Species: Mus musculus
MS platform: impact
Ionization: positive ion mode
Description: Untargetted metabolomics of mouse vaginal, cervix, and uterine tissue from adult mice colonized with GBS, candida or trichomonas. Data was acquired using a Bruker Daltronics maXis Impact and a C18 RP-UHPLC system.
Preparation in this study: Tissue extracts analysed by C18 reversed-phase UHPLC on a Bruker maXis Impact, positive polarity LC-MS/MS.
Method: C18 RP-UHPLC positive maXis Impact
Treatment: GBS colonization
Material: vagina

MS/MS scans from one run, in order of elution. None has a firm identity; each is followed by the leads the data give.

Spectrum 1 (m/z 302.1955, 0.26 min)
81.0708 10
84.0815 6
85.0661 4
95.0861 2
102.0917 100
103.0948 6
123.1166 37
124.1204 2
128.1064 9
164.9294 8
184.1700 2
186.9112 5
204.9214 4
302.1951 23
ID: Tentatively CC1(C)CC(OC(=O)CCC(=O)O)CC(C)(C)N1CCO (C15H27NO5, [M+H]+). (p = 0.65).
Structure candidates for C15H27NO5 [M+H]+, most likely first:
  0.65 CC1(C)CC(OC(=O)CCC(=O)O)CC(C)(C)N1CCO
  0.05 CC1(C)CC(O)CC(C)(C)N1CCOC(=O)CCC(=O)O
  0.04 CCON1C(C)(C)CC(OC(=O)CCC(=O)O)CC1(C)C
  0.03 CC(O)N1C(C)(C)CC(OC(=O)CCC(=O)O)CC1(C)C
  0.23 other
Fragment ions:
  81.0708 C6H9+
  84.0815 C5H10N+
  102.0917 C5H12NO+
  123.1166 C9H15+
  128.1064 C7H14NO+
  302.1951 C15H28NO5+ (precursor)

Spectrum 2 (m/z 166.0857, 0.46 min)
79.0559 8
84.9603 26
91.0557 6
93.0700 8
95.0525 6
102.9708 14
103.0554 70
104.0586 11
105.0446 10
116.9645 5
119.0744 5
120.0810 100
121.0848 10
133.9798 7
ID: [M+H]+ of C9H11NO2, probably Phenylalanine, NC(Cc1ccccc1)C(=O)O. A better scan would help confirm this. (p = 0.76).
Structure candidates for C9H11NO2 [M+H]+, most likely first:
  0.76 Phenylalanine, NC(Cc1ccccc1)C(=O)O
  0.24 other
Fragment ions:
  93.0700 C7H9+ (piece *Cc1ccccc1)
  103.0554 C8H7+
  120.0810 C8H10N+ phenylalanine immonium

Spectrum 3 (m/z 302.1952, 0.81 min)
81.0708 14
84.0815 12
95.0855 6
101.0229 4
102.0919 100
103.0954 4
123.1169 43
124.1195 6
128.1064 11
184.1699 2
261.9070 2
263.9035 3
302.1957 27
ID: Tentatively CC1(C)CC(OC(=O)CCC(=O)O)CC(C)(C)N1CCO (C15H27NO5, [M+H]+). (p = 0.65).
Structure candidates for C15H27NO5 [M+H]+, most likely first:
  0.65 CC1(C)CC(OC(=O)CCC(=O)O)CC(C)(C)N1CCO
  0.05 CC1(C)CC(O)CC(C)(C)N1CCOC(=O)CCC(=O)O
  0.04 CCON1C(C)(C)CC(OC(=O)CCC(=O)O)CC1(C)C
  0.03 CC(O)N1C(C)(C)CC(OC(=O)CCC(=O)O)CC1(C)C
  0.23 other
Fragment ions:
  81.0708 C6H9+
  84.0815 C5H10N+
  95.0855 C7H11+
  102.0919 C5H12NO+
  123.1169 C9H15+
  128.1064 C7H14NO+
  302.1957 C15H28NO5+ (precursor)

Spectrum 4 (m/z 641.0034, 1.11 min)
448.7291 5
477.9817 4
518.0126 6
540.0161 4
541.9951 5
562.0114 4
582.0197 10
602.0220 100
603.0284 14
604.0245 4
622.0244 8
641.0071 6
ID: Reads as inorganic or metal-containing ion. A better scan would help confirm this. (p = 0.72)

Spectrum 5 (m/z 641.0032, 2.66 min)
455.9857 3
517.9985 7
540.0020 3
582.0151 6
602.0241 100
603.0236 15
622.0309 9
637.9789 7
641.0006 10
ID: Reads as inorganic or metal-containing ion. A better scan would help confirm this. (p = 0.71)

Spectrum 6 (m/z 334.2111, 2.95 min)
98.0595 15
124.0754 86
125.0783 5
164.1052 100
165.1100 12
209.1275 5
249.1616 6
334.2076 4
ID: C18H28N3O3+; most likely C18H27N3O3 as [M+H]+. No structure assigned.

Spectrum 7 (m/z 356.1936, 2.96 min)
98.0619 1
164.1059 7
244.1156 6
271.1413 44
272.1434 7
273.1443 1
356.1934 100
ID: C18H27N3NaO3+; most likely C18H27N3O3 as [M+Na]+. No structure assigned. Another ion of the same compound would help confirm this. (p = 0.85).
Fragment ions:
  271.1413 C14H20N2NaO2+
  356.1934 C18H27N3NaO3+ (precursor)

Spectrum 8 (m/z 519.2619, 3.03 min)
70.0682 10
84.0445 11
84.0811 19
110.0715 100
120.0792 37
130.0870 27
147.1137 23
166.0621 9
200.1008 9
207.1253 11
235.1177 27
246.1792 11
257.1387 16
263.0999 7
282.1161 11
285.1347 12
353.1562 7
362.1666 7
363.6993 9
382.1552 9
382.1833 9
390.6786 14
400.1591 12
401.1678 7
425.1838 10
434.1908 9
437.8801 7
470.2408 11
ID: By mass alone: 130.0870 C6H12NO2+, 84.0811 C5H10N+, 84.0445 C4H6NO+. Often a marker: 84.0811 (lysine or pipecolate immonium); isomers are possible.

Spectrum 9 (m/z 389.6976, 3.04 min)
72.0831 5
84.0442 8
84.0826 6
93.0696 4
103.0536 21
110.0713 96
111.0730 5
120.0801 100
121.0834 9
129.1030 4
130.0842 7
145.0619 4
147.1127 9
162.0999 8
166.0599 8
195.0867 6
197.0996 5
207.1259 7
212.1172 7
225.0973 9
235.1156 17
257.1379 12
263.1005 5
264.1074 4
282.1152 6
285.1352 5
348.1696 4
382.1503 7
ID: By mass alone: 147.1127 C6H15N2O2+, 84.0442 C4H6NO+.

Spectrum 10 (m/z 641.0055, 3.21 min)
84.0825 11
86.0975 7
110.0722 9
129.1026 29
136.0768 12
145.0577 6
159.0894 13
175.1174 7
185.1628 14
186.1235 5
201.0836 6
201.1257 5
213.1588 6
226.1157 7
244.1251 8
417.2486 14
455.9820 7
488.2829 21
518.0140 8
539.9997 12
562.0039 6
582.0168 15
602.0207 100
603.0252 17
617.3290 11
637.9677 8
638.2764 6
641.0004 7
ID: By mass alone: 136.0768 C8H10NO+, 86.0975 C5H12N+.

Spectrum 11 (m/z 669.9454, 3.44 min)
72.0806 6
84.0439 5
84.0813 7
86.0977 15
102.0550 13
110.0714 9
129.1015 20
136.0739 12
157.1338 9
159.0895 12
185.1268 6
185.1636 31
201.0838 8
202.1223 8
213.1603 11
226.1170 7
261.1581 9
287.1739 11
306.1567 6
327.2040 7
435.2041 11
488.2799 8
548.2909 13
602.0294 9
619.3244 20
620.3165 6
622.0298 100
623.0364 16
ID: By mass alone: 102.0550 C4H8NO2+, 84.0813 C5H10N+, 84.0439 C4H6NO+, 72.0806 C4H10N+.

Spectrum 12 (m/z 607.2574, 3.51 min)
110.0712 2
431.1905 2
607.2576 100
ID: Best ion formula, uncertain: C30H38F3N4O4S+. A better scan would help confirm this. (p = 0.67).
Structure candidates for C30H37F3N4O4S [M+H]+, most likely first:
  0.14 C=CS(=O)(=O)NCC1CCN(C(=O)c2ccc(C(CC3CCCNC3)C(=O)NCc3ccc(C(F)(F)F)cc3)cc2)C1
  0.86 other
Fragment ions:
  110.0712 C5H8N3+
  607.2576 C30H38F3N4O4S+ (precursor)

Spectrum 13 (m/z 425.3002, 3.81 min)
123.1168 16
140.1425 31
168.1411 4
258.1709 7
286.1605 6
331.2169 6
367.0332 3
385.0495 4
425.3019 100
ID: C23H41N2O5+; most likely C23H40N2O5 as [M+H]+. No structure assigned. (p = 0.85).
Structure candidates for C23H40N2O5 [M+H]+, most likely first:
  0.12 CC1(C)CC(OC(=O)C(CC=O)C(=O)OC2CC(C)(C)NC(C)(C)C2)CC(C)(C)N1
  0.11 CC(=O)C(C(=O)OC1CC(C)(C)NC(C)(C)C1)C(=O)OC1CC(C)(C)NC(C)(C)C1
  0.11 CC1(C)CC(OC(=O)CCC(=O)OC2CC(C)(C)N(C=O)C(C)(C)C2)CC(C)(C)N1 (in silico)
  0.66 other
Fragment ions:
  123.1168 C9H15+
  140.1425 C9H18N+
  258.1709 C13H24NO4+
  425.3019 C23H41N2O5+ (precursor)

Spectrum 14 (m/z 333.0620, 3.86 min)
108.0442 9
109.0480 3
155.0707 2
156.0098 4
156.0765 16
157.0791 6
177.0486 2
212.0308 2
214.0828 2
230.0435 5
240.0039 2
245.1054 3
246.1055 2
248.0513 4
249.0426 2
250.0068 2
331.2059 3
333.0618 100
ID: Best ion formula, uncertain: C12H14N4NaO4S+. A better scan would help confirm this. (p = 0.90).
Structure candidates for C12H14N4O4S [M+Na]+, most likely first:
  0.09 Sulfadoxine, COc1ncnc(NS(=O)(=O)c2ccc(N)cc2)c1OC
  0.04 Sulfadimethoxine, COc1cc(NS(=O)(=O)c2ccc(N)cc2)nc(OC)n1
  0.87 other
Fragment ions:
  108.0442 C6H6NO+
  155.0707 C8H11O3+
  156.0098 C4H7NNaO2S+
  156.0765 C6H10N3O2+
  177.0486 C9H9N2S+
  240.0039 C6H7N3NaO4S+
  248.0513 C8H9N4NaO4+•
  333.0618 C12H14N4NaO4S+ (precursor)

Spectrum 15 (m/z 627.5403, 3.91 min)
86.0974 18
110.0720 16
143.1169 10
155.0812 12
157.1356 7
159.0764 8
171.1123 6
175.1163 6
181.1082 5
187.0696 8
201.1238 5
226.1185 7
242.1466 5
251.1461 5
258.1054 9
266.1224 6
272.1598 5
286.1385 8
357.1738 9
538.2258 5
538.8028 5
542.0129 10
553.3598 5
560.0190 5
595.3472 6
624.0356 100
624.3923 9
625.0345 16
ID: By mass alone: 159.0764 C6H11N2O3+, 86.0974 C5H12N+. Often a marker: 86.0974 (leucine or isoleucine immonium); isomers are possible.

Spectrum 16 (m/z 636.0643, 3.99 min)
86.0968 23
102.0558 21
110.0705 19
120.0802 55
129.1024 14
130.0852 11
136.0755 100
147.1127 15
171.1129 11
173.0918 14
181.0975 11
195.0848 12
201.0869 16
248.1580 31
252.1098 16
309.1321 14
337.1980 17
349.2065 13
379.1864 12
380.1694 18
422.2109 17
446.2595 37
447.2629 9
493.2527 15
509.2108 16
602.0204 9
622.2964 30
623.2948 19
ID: By mass alone: 173.0918 C7H13N2O3+, 147.1127 C6H15N2O2+, 120.0802 C8H10N+, 102.0558 C4H8NO2+, 86.0968 C5H12N+. Often a marker: 120.0802 (phenylalanine immonium), 86.0968 (leucine or isoleucine immonium); isomers are possible.

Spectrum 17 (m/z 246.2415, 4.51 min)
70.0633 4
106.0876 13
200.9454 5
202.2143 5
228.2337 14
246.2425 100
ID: The ion is C14H32NO2+. A better scan would help confirm this.

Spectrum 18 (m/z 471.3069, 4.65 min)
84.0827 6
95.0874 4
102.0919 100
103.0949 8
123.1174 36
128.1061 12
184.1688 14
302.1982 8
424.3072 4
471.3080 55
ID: C24H43N2O7+; most likely C24H42N2O7 as [M+H]+. No structure assigned. (p = 0.80).
Fragment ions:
  102.0919 C5H12NO+
  123.1174 C9H15+
  128.1061 C7H14NO+
  184.1688 C11H22NO+
  302.1982 C15H28NO5+
  471.3080 C24H43N2O7+ (precursor)

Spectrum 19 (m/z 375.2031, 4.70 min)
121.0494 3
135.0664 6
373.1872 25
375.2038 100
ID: Best ion formula, uncertain: C22H28N2NaO2+. Another ion of the same compound would help confirm this.
